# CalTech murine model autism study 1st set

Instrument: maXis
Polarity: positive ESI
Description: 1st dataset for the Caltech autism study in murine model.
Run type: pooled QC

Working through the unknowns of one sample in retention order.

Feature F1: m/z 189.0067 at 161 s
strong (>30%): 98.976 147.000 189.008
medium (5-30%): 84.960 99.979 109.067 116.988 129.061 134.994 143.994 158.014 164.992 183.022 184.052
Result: Best ion formula, uncertain: C6H6ClN2O3+. This scan alone may not settle the call.

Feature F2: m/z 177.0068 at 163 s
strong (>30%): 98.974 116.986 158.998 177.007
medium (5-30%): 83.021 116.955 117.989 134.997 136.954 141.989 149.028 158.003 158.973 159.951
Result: Likely inorganic or metal-containing ion.

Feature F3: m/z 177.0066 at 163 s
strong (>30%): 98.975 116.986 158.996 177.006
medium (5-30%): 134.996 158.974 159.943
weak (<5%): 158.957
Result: Likely inorganic or metal-containing ion.

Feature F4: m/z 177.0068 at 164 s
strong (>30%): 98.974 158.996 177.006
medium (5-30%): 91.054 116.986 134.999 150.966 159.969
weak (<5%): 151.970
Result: Likely inorganic or metal-containing ion.

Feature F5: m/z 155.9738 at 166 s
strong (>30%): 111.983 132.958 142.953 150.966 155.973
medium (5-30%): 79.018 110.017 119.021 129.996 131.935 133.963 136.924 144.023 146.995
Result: Likely inorganic or metal-containing ion.

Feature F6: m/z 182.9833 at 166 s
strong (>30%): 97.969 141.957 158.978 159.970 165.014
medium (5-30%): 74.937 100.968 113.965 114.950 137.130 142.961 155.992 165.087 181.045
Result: Likely inorganic or metal-containing ion.

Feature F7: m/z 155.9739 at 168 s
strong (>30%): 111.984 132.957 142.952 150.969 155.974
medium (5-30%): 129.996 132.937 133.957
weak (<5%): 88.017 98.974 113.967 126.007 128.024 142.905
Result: Likely inorganic or metal-containing ion.

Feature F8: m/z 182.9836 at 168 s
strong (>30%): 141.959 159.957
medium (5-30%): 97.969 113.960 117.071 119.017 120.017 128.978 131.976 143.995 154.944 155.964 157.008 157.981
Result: Likely inorganic or metal-containing ion. This scan alone may not settle the call.

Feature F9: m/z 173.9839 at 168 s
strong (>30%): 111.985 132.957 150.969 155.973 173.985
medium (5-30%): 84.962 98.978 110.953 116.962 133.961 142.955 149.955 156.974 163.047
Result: Likely inorganic or metal-containing ion.

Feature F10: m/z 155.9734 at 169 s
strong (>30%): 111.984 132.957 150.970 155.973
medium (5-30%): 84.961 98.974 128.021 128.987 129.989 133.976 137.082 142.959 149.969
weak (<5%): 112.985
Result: Likely inorganic or metal-containing ion.

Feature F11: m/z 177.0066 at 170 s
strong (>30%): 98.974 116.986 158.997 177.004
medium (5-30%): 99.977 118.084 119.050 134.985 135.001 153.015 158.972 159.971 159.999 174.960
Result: Likely inorganic or metal-containing ion. This scan alone may not settle the call.

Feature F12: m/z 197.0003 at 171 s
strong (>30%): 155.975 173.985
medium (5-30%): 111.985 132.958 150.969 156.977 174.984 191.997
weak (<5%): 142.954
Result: Likely inorganic or metal-containing ion.

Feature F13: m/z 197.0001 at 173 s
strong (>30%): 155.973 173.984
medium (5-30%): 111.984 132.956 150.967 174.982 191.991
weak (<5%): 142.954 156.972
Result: Likely inorganic or metal-containing ion.

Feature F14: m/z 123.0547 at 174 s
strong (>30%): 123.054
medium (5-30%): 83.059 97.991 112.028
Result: Best ion formula, uncertain: C6H7N2O+. This scan alone may not settle the call.

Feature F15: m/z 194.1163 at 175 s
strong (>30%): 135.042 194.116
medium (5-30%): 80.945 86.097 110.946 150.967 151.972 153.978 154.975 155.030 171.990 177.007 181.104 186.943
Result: Best ion formula, uncertain: C11H16NO2+. This scan alone may not settle the call. Some main peaks are unassigned, so the spectrum may be mixed.

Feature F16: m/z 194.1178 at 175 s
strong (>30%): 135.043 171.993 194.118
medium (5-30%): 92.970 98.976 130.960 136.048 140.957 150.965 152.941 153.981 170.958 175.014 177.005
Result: Best ion formula, uncertain: C11H16NO2+.

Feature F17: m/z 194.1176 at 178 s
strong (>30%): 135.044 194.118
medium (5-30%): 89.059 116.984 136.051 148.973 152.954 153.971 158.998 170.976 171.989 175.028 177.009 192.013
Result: Best ion formula, uncertain: C11H16NO2+.

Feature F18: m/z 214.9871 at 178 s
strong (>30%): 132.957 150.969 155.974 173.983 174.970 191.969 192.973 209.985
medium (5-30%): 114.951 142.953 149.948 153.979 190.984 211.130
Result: Likely inorganic or metal-containing ion.

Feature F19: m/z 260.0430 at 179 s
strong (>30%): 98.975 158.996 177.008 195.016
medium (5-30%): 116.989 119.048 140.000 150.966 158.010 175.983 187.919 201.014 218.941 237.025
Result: Likely calcium adduct ion: CaC8H14NO6+.

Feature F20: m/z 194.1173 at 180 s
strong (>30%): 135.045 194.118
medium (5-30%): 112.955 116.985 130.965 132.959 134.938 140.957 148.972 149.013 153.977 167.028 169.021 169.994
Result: Best ion formula, uncertain: C11H16NO2+.

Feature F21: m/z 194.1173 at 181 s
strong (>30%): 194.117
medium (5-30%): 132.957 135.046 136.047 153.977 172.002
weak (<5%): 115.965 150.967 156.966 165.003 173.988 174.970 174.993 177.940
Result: Best ion formula, uncertain: C11H16NO2+. This scan alone may not settle the call.

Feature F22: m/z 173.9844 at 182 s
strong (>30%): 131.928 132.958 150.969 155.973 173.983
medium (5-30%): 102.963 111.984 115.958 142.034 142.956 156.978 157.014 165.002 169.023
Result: Likely inorganic or metal-containing ion.

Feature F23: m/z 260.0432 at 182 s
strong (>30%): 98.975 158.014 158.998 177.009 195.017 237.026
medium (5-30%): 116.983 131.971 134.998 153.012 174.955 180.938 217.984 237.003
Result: Likely calcium adduct ion: CaC8H14NO6+. This scan alone may not settle the call.

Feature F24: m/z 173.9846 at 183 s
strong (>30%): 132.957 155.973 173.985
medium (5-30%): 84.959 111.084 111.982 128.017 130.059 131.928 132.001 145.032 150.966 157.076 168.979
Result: Likely inorganic or metal-containing ion.

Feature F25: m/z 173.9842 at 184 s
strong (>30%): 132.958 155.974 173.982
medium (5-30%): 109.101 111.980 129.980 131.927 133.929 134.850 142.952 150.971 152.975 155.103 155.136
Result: Best ion formula, uncertain: C5H4NO4S+. This scan alone may not settle the call.
Peak formulas, by exact mass: 132.958: C3HO4S+

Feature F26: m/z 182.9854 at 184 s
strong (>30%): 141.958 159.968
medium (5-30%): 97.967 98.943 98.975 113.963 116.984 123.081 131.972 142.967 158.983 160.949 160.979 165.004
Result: Likely inorganic or metal-containing ion.

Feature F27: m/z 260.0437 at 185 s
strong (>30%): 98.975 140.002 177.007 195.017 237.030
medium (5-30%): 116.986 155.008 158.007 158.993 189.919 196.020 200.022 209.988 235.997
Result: Likely calcium adduct ion: CaC8H14NO6+.

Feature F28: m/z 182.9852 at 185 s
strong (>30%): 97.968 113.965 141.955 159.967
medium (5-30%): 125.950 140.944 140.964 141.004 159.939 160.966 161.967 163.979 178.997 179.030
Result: Likely inorganic or metal-containing ion.

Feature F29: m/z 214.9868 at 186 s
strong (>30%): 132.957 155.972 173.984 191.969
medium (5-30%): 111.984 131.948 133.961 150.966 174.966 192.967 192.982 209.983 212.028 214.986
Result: Likely inorganic or metal-containing ion. This scan alone may not settle the call.
